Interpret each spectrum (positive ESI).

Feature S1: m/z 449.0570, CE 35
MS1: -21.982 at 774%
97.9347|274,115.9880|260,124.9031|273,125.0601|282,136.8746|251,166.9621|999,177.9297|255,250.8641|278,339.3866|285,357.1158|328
Likely inorganic or metal-containing ion. Confidence 0.65. Observed at 11.2 min.

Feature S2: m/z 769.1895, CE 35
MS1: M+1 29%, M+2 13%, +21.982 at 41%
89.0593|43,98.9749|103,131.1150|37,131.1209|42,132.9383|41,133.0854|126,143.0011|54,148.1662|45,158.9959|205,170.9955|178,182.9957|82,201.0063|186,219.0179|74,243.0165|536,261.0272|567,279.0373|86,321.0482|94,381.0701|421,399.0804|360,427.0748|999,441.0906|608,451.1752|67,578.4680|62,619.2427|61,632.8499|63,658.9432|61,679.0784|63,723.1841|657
Neutral losses: CH2O2 to 723.1841. Observed at 11.2 min.

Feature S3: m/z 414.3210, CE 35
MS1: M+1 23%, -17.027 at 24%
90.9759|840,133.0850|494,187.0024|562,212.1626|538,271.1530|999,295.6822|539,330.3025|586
Ion formula probably C23H44NO5+. This scan alone may not settle the call. Observed at 11.2 min.

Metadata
Source: Homo sapiens
MS platform: Obitrap ID-X Tribrid
Study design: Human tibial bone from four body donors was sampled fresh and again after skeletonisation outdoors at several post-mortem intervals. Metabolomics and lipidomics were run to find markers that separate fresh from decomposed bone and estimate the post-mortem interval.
This injection: method: HILIC, positive ESI, metabolomics; material: tibial bone; clinical group: deceased body donor; decomposition stage: Skeletonised; time: 219 days post-mortem
Title: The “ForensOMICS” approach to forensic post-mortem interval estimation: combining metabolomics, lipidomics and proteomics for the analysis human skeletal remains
